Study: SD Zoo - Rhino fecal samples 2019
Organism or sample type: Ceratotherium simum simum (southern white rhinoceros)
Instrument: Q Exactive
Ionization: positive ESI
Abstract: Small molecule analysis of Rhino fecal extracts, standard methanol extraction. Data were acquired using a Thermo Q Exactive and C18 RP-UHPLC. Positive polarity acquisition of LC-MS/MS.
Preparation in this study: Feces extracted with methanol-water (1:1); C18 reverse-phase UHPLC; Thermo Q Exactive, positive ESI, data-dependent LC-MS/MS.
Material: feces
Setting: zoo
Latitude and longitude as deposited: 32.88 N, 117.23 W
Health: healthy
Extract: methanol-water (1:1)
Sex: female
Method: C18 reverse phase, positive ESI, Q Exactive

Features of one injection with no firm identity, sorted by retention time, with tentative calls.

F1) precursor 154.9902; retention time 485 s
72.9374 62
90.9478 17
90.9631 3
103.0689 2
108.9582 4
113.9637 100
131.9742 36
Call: Likely inorganic or metal-containing ion.

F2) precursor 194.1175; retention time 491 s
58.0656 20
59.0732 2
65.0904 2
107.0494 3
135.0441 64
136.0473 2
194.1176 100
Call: [M]+ of C11H16NO2; best candidate, uncertain: (4-carboxyphenyl)methyl-trimethylazanium, C[N+](C)(C)Cc1ccc(C(=O)O)cc1.
Possible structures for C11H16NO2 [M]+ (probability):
(4-carboxyphenyl)methyl-trimethylazanium, C[N+](C)(C)Cc1ccc(C(=O)O)cc1 58%
(3-carboxyphenyl)methyl-trimethylazanium, C[N+](C)(C)Cc1cccc(C(=O)O)c1 6%
none of these 36%
Fragment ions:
58.0656 C3H8N+
107.0494 C7H7O+
135.0441 C8H7O2+
194.1176 precursor

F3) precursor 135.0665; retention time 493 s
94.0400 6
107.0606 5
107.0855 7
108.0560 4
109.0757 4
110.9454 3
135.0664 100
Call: Composition C6H7N4+; not identified further.
